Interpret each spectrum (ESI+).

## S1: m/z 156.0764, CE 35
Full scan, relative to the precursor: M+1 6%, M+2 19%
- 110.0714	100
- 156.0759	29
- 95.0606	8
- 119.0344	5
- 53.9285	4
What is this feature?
Ion C6H10N3O2+, likely [M+H]+ of C6H9N3O2; structure open. It comes off at 620 s.
Structure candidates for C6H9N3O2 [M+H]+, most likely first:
- histidine, NC(Cc1c[nH]cn1)C(=O)O (38%)
- Cc1ncc(N)n1CC(=O)O (in silico) (4%)
- 3-(1-Pyrazolyl)-alanine, NC(Cn1cccn1)C(=O)O (4%)
- none of these (54%)
Assigned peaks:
- 95.0606 = C5H7N2+ (loss of CH3NO2)
- 110.0714 = C5H8N3+ (loss of CH2O2)
- 156.0759 = C6H10N3O2+ (precursor)

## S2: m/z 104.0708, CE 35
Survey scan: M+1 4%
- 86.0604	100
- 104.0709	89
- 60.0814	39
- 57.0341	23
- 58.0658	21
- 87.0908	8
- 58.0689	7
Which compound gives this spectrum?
Likely 3-aminoisobutanoic acid, CC(CN)C(=O)O (C4H9NO2, [M+H]+). It comes off at 636 s.
Structure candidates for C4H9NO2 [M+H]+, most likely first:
- 3-aminoisobutanoic acid, CC(CN)C(=O)O (73%)
- none of these (27%)
Assigned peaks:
- 57.0341 = C3H5O+ (loss of CH5NO)
- 58.0658 = C3H8N+ (loss of CH2O2)
- 60.0814 = C3H10N+ (loss of CO2)
- 86.0604 = C4H8NO+ (loss of H2O)
- 104.0709 = C4H10NO2+ (precursor)

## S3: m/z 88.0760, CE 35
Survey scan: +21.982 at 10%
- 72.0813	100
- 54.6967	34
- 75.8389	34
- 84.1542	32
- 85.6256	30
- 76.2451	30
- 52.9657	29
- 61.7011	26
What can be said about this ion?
Composition C4H10NO+; not identified further. Some main peaks are unassigned, so the spectrum may be mixed. It comes off at 619 s.

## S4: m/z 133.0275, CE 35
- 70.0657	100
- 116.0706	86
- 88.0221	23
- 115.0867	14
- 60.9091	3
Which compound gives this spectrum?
Small ions: 70.0657 C4H8N+. Often a marker: 70.0657 (proline immonium); isomers are possible. It comes off at 636 s.

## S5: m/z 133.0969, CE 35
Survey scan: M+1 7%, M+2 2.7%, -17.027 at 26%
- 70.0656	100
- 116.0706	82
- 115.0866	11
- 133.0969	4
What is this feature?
Likely Ornithine, NCCCC(N)C(=O)O (C5H12N2O2, [M+H]+). Class: Carboxylic acids and derivatives. It comes off at 642 s.
Structure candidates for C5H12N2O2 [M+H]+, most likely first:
- Ornithine, NCCCC(N)C(=O)O (83%)
- none of these (17%)
Assigned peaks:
- 70.0656 = C4H8N+ (loss of CH5NO2)
- 115.0866 = C5H11N2O+ (loss of H2O)
- 116.0706 = C5H10NO2+ (loss of NH3)
- 133.0969 = C5H13N2O2+ (precursor)

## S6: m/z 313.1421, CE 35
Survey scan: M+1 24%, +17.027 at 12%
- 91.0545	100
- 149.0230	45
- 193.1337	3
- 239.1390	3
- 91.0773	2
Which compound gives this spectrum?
[M+H]+ of C19H20O4; probably Benzyl butyl phthalate, CCCCOC(=O)c1ccccc1C(=O)OCc1ccccc1 or a near isomer. Class: Benzene and substituted derivatives. It comes off at 629 s.
Structure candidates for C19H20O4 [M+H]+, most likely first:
- Benzyl butyl phthalate, CCCCOC(=O)c1ccccc1C(=O)OCc1ccccc1 (86%)
- none of these (14%)
Assigned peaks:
- 91.0545 = C7H7+
- 149.0230 = C8H5O3+ (loss of C11H16O)

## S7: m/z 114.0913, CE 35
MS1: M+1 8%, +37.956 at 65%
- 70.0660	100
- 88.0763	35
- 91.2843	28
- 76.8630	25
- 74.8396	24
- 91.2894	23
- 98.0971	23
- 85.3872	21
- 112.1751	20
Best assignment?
Ion C6H12NO+, likely [M+H]+ of C6H11NO; structure open. It comes off at 623 s.

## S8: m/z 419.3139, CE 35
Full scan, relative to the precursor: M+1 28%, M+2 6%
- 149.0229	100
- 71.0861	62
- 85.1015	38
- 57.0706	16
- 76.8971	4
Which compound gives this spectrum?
Candidate ion formulas, none certain: C26H43O4+ (93% of fragment height). Assuming C26H43O4+: fragments: 149.0229 C8H5O3+, 85.1015 C6H13+, 71.0861 C5H11+, 57.0706 C4H9+. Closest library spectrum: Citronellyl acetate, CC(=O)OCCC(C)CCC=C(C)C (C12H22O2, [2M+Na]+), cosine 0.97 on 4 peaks; too weak to name it. It comes off at 632 s.

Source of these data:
Organism or sample type: Mus musculus
Instrument: Thermo Q Exactive Orbitrap
Time: embryonic day 18
Health: diabetic pregnancy (hyperglycemic)
Material: maternal serum
Treatment: 13C-glucose infusion of dam for 3 hours
Genotype: Akita diabetic dam
Sample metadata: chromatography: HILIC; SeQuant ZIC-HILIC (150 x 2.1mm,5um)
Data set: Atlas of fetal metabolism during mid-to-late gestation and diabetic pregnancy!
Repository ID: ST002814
